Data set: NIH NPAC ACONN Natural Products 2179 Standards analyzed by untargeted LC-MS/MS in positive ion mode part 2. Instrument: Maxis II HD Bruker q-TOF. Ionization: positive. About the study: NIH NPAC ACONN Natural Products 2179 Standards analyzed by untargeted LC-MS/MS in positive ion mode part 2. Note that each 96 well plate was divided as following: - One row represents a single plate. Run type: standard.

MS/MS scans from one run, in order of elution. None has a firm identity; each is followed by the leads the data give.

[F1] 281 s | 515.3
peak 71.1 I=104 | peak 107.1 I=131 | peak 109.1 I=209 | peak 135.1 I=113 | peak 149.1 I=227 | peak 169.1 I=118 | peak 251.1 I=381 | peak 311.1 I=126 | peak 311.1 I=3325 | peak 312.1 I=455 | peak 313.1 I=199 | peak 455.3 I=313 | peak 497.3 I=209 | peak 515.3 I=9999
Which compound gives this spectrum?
Likely formula C28H44O7 ([M+Na]+, ion C28H44NaO7+). A better scan would help confirm this.
Structure candidates for C28H44O7 [M+Na]+, most likely first: CC=C(C)C(=O)OC1C(O)C(C)OC(OC2(C)CCC3C(C4C(C)CCC42)C3(C)C)C1OC(C)=O: 0.09; CC=C(C)C(=O)OC1C(OC(C)(CCC=C(C)C)C2CC=C(C)CC2)OC(C)C(O)C1OC(C)=O: 0.04; not listed: 0.87

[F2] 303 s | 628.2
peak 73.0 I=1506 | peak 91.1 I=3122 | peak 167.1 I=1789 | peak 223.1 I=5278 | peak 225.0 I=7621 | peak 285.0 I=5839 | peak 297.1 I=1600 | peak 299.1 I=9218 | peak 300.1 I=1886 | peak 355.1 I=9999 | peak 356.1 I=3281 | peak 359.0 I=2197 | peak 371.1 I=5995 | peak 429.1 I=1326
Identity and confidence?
Likely siloxane background ion.

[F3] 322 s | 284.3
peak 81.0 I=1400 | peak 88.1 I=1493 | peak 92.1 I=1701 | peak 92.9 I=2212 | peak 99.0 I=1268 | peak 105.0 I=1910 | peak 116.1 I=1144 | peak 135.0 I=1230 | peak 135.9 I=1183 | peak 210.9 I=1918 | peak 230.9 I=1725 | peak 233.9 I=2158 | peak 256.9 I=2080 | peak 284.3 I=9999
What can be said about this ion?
Tentative composition C18H38NO+. A better scan would help confirm this.

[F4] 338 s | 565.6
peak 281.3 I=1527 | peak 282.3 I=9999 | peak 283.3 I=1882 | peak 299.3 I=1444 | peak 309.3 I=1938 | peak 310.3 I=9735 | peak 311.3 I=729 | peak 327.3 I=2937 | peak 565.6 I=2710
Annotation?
[M+H]+ of C36H72N2O2; probably N-[2-(hexadecanoylamino)ethyl]octadecanamide, CCCCCCCCCCCCCCCCCC(=O)NCCNC(=O)CCCCCCCCCCCCCCC or a near isomer.
Structure candidates for C36H72N2O2 [M+H]+, most likely first: N-[2-(hexadecanoylamino)ethyl]octadecanamide, CCCCCCCCCCCCCCCCCC(=O)NCCNC(=O)CCCCCCCCCCCCCCC: 0.73; not listed: 0.27

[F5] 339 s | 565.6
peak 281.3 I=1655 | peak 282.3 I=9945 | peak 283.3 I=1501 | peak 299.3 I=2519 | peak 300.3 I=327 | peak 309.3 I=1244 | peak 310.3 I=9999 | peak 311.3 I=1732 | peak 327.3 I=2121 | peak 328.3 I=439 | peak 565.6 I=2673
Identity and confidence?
[M+H]+ of C36H72N2O2; probably N-[2-(hexadecanoylamino)ethyl]octadecanamide, CCCCCCCCCCCCCCCCCC(=O)NCCNC(=O)CCCCCCCCCCCCCCC or a near isomer. Likely class: Fatty Acyls.
Structure candidates for C36H72N2O2 [M+H]+, most likely first: N-[2-(hexadecanoylamino)ethyl]octadecanamide, CCCCCCCCCCCCCCCCCC(=O)NCCNC(=O)CCCCCCCCCCCCCCC: 0.73; not listed: 0.27

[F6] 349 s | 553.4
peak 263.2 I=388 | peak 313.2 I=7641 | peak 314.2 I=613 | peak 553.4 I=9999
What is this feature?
Likely formula C30H58O5S ([M+Na]+, ion C30H58NaO5S+).
Structure candidates for C30H58O5S [M+Na]+, most likely first: Didodecyl 3,3'-sulphinylbispropionate, CCCCCCCCCCCCOC(=O)CC[S+]([O-])CCC(=O)OCCCCCCCCCCCC: 0.37; not listed: 0.63

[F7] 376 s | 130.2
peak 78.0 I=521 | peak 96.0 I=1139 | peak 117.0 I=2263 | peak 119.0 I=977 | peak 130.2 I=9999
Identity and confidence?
Tentative composition C8H20N+.

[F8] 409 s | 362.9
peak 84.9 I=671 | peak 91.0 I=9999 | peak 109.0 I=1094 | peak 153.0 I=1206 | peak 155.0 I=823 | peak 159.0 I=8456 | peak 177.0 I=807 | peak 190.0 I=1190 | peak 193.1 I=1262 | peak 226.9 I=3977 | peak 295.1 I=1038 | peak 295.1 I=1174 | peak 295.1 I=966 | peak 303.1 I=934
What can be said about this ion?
Reads as salt cluster ion (C2H9O10SNa6+).

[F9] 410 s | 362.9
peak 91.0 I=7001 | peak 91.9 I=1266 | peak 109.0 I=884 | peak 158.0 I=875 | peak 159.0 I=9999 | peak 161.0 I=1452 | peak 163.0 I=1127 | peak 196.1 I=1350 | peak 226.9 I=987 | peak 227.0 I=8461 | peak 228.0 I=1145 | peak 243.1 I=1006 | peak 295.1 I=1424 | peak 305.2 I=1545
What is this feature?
Likely inorganic or metal-containing ion.

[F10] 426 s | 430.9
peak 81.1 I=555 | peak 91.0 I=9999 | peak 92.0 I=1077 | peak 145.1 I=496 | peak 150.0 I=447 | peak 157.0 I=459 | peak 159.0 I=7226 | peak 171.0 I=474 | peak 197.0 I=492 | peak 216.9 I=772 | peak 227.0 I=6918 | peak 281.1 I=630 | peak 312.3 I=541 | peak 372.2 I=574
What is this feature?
Likely inorganic or metal-containing ion. A better scan would help confirm this.

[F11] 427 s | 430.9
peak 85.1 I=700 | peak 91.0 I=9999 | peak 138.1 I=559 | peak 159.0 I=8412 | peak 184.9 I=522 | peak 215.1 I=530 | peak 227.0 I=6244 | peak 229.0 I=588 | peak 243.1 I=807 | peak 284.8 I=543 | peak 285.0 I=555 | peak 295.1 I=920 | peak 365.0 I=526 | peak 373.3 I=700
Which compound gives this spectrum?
Likely inorganic or metal-containing ion.

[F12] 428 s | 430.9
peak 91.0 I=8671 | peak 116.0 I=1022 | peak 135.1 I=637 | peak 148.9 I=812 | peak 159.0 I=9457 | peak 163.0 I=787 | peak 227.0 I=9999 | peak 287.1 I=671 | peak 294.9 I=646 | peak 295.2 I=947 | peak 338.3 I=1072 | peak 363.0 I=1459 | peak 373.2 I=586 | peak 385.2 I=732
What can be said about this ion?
Likely inorganic or metal-containing ion. A better scan would help confirm this.

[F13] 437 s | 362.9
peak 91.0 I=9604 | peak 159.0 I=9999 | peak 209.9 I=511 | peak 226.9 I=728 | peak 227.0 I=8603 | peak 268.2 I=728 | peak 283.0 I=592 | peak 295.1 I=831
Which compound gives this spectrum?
Reads as salt cluster ion (C2H9O10SNa6+).

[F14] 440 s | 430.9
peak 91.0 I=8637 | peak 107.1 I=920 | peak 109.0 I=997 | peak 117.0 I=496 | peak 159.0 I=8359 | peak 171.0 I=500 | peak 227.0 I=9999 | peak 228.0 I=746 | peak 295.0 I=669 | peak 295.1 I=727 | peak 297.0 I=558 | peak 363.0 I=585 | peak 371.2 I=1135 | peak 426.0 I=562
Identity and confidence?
Likely inorganic or metal-containing ion. A better scan would help confirm this.

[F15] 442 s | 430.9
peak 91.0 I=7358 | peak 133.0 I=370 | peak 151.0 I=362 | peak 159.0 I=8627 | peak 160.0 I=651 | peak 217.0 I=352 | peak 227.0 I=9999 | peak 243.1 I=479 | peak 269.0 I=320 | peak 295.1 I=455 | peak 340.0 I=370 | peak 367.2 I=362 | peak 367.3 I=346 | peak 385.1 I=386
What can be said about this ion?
Reads as salt cluster ion (C6H6O12Na7+).

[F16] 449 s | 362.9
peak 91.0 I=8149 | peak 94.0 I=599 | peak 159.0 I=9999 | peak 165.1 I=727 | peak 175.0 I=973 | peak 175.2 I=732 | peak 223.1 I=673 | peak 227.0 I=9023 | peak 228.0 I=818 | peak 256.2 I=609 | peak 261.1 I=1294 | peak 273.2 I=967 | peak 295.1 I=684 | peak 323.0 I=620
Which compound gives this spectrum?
Likely inorganic or metal-containing ion.

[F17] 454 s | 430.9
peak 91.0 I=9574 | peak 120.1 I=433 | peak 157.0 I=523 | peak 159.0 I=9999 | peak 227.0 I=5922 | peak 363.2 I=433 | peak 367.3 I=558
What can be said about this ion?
Reads as salt cluster ion (C6H6O12Na7+).

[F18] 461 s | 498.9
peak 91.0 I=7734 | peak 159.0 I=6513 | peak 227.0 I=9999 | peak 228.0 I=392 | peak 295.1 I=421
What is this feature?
Reads as salt cluster ion (C7H3O10F6Na6+).

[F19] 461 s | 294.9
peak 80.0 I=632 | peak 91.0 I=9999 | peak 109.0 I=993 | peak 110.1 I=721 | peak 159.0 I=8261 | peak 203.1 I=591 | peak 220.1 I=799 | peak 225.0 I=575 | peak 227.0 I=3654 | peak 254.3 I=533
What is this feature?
Likely inorganic or metal-containing ion.

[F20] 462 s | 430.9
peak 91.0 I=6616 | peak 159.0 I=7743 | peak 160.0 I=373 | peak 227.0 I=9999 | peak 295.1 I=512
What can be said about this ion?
Reads as salt cluster ion (C6H6O12Na7+).

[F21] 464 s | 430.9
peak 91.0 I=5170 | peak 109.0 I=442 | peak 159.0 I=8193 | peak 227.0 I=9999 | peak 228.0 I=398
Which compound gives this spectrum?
Likely inorganic or metal-containing ion.

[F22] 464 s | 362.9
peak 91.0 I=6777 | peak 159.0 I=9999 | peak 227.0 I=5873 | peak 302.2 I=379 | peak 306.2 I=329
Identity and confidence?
Likely inorganic or metal-containing ion.

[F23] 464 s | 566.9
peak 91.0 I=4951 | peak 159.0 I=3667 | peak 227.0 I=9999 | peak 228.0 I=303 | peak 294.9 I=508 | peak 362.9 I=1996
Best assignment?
Likely inorganic or metal-containing ion.

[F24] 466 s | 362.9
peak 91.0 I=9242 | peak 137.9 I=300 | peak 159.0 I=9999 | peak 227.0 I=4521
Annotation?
Reads as salt cluster ion (C2H9O10SNa6+).

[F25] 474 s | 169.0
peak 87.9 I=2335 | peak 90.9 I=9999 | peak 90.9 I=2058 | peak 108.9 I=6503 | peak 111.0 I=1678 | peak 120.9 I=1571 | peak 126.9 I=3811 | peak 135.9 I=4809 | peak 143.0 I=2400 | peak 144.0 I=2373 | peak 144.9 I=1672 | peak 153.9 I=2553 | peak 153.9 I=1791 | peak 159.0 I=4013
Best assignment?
Likely inorganic or metal-containing ion. A better scan would help confirm this.

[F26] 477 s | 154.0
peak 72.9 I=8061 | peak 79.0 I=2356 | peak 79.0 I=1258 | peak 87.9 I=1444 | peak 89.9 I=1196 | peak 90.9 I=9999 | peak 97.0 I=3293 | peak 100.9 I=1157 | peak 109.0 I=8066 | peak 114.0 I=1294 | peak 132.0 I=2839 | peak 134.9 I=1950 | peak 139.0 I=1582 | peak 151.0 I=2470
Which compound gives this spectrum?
Likely inorganic or metal-containing ion.

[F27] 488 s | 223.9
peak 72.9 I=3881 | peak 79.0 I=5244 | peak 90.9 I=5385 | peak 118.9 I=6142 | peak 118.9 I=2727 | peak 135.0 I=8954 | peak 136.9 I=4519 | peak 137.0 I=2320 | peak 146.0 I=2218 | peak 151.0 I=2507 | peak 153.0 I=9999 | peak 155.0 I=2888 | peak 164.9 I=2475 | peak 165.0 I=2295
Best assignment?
Likely inorganic or metal-containing ion. A better scan would help confirm this.

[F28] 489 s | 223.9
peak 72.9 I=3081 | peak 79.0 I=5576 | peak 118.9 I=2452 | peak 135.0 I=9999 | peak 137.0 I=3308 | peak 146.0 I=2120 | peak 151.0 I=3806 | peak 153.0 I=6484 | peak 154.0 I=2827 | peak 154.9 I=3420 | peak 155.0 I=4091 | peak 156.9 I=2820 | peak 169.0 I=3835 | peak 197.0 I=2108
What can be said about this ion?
Likely inorganic or metal-containing ion. A better scan would help confirm this.

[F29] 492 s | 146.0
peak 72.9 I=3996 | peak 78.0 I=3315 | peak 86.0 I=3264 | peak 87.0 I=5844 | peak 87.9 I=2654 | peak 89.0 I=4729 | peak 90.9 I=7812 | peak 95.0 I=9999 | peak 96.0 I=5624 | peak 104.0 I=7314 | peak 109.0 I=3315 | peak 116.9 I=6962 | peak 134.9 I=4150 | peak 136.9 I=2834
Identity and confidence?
Likely inorganic or metal-containing ion. A better scan would help confirm this.
